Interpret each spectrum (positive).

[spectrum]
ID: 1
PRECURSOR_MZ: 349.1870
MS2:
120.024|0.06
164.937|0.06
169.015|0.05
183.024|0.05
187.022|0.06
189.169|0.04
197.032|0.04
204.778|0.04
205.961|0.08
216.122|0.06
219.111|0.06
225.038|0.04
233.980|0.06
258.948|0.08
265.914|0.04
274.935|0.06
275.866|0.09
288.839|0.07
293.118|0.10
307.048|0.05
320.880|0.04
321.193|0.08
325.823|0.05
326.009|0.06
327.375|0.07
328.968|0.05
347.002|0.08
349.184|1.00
Ion formula probably C14H30NaO8+. Another ion of the same compound would help confirm this. Retention time: 2.1 min.

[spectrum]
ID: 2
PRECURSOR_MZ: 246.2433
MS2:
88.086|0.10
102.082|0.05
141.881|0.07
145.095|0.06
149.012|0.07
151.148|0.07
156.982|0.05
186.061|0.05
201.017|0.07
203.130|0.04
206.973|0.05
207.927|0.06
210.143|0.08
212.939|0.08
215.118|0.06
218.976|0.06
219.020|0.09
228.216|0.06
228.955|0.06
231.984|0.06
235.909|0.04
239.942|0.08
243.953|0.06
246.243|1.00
Ion formula probably C14H32NO2+. A better scan would help confirm this. Retention time: 3.9 min.

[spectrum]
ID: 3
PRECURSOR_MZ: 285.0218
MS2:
92.051|0.08 C6H6N+ from *c1ccc(N)cc1
108.045|0.12 C6H6NO+ loss of C4H4ClN3OS
156.013|1.00 C6H6NO2S+ from *S(=O)(=O)c1ccc(N)cc1
157.018|0.07
210.955|0.03
253.024|0.03
285.023|0.40 C10H10ClN4O2S+ precursor
[M+H]+ of C10H9ClN4O2S, probably Sulfachloropyridazine, Nc1ccc(S(=O)(=O)Nc2ccc(Cl)nn2)cc1. Class: Benzene and substituted derivatives. Retention time: 2.5 min.
Chance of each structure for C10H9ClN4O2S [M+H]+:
- Sulfachloropyridazine, Nc1ccc(S(=O)(=O)Nc2ccc(Cl)nn2)cc1, p=86%
- Sulfaclozine, Nc1ccc(S(=O)(=O)Nc2cncc(Cl)n2)cc1, p=4%
- not listed, p=10%

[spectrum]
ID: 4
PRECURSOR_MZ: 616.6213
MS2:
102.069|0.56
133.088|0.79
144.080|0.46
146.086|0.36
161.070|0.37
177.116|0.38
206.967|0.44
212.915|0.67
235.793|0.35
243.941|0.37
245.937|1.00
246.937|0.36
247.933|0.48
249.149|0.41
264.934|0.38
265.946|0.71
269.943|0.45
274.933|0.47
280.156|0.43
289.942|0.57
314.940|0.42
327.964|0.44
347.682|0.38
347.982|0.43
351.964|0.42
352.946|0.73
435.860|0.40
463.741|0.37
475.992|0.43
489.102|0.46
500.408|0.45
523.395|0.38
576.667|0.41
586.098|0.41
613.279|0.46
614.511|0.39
Reads as inorganic or metal-containing ion. A better scan would help confirm this. Retention time: 4.1 min.

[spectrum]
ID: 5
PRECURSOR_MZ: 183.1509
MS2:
85.067|0.07
113.964|0.04
114.949|0.04
126.098|0.03
129.019|0.03
140.028|0.03
150.068|0.04
156.140|1.00 C9H18NO+ loss of HCN
156.991|0.03
157.142|0.07
159.084|0.04
159.972|0.10
183.151|0.67 C10H19N2O+ precursor
Likely formula C10H18N2O ([M+H]+, ion C10H19N2O+). A better scan would help confirm this. Retention time: 3.0 min.

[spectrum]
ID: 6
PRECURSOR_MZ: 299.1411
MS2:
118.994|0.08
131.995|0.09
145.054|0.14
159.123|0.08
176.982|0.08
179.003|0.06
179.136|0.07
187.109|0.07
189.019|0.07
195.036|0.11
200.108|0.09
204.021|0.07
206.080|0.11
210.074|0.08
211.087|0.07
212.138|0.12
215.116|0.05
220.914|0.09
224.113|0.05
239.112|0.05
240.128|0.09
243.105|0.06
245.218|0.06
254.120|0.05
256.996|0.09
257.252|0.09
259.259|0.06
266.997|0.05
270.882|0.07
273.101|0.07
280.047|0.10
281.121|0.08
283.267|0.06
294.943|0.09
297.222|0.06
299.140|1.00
Ion formula probably C17H19N2O3+. A better scan would help confirm this. Retention time: 4.1 min.

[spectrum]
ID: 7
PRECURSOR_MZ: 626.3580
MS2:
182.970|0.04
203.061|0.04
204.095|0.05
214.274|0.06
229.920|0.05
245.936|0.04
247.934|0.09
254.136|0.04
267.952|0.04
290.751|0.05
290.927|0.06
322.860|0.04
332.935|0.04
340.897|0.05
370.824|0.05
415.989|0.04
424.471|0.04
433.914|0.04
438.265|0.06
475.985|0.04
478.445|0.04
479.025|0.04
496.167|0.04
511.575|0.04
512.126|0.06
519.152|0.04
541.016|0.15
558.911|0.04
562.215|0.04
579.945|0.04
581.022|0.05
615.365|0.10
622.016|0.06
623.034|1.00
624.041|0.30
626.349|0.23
Ion formula probably C30H53NNaO11+. Another ion of the same compound would help confirm this. Some main peaks are unassigned, so the spectrum may be mixed. Retention time: 3.5 min.

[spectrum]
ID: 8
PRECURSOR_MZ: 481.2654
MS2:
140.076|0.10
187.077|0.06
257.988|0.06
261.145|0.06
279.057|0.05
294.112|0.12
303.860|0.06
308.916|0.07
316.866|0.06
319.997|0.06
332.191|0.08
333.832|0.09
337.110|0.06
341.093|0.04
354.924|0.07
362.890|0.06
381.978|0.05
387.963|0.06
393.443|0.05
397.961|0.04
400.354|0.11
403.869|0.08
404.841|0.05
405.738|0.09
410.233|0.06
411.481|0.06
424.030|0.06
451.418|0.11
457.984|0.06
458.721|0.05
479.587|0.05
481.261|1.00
Ion formula probably C20H42NaO11+. Another ion of the same compound would help confirm this. Retention time: 2.6 min.

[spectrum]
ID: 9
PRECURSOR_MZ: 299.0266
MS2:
88.956|0.08
93.027|0.08
116.030|0.34
121.049|0.06
132.076|0.10
132.105|0.06
136.043|0.13
137.093|0.05
138.055|0.15
148.051|0.36 C7H6N3O+ loss of C3H5NO2S2
149.050|0.05
164.969|0.06 C4H5O3S2+ loss of C6H6N4
184.007|0.91 C7H6NO3S+ loss of C3H5N3S
186.000|0.07
194.091|0.05
203.190|0.10
213.064|0.09
213.120|0.05
235.010|0.04
249.074|0.11
250.944|0.09
251.013|0.08
252.999|0.05
257.250|0.12
259.001|0.05
259.131|0.04
263.242|0.07
265.125|0.06
276.015|0.09
277.003|0.07
277.031|0.05
289.970|0.07
299.028|1.00 C10H11N4O3S2+ precursor
Ion formula probably C10H11N4O3S2+. Retention time: 2.5 min.

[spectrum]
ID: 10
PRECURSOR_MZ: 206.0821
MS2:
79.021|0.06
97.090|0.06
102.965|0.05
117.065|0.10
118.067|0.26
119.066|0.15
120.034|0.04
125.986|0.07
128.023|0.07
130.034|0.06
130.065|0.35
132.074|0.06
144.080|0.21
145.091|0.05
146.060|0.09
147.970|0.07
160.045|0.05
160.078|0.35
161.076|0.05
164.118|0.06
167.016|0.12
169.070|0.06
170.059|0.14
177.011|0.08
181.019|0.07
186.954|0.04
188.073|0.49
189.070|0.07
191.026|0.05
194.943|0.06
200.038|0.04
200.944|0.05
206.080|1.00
Precursor loses H2O to 188.073, CH2O2 to 160.078. No formula scored well. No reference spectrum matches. Retention time: 2.6 min.

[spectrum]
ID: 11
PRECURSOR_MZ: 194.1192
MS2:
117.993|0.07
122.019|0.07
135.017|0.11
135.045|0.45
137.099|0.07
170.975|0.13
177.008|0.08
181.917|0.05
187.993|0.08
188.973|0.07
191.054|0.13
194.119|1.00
Ion formula probably C11H16NO2+. A better scan would help confirm this. Retention time: 3.3 min.

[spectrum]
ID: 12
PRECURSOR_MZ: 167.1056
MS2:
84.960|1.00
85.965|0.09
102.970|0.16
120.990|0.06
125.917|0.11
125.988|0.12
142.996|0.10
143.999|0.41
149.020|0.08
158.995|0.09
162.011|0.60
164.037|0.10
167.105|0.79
Reads as inorganic or metal-containing ion. A better scan would help confirm this. Retention time: 2.5 min.

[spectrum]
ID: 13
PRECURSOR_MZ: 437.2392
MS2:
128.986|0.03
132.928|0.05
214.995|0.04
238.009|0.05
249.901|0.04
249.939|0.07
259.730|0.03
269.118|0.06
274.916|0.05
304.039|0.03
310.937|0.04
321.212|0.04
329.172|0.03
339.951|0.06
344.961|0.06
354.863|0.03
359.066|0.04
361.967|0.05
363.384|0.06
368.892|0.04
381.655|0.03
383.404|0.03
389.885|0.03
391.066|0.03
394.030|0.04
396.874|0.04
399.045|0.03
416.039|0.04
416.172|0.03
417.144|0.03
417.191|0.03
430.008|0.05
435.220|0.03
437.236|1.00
Ion formula probably C18H38NaO10+. Another ion of the same compound would help confirm this. Retention time: 2.4 min.

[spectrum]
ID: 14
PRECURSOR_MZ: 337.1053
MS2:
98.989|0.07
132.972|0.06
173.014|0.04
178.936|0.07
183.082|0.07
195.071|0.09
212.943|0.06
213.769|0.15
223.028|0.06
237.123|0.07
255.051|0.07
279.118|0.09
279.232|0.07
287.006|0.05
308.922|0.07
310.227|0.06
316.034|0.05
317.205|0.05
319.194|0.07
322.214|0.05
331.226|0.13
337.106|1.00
Ion formula probably C18H18NaO5+. Another ion of the same compound would help confirm this. Retention time: 2.3 min.

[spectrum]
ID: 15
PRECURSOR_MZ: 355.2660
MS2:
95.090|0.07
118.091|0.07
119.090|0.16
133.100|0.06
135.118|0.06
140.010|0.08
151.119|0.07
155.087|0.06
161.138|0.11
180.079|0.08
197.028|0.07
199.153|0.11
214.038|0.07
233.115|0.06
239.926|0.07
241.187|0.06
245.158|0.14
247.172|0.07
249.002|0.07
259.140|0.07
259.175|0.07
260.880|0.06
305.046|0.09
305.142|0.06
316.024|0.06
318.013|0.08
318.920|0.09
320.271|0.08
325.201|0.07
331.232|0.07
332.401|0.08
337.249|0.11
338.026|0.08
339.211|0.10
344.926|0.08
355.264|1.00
Composition C24H35O2+; not identified further. A better scan would help confirm this. Retention time: 4.0 min.

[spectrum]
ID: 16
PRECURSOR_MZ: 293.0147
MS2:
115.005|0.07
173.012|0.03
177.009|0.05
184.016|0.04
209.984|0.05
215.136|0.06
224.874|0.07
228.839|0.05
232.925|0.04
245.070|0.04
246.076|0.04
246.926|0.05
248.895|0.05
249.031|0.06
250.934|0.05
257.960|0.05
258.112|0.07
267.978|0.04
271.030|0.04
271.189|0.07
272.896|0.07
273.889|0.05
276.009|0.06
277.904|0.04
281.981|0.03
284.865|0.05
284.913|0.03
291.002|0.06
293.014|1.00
Ion formula probably C9H10N4NaO2S2+. A better scan would help confirm this. Retention time: 2.2 min.

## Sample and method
Source: Homo sapiens
Acquired on: impact
Study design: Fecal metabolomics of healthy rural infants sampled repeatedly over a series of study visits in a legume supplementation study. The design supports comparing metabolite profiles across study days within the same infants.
Time: day 0
Method: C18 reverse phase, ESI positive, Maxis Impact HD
Material: feces
Extract: ethanol-water (9:1)
Clinical group: healthy
Dataset: Malawi Legume Study
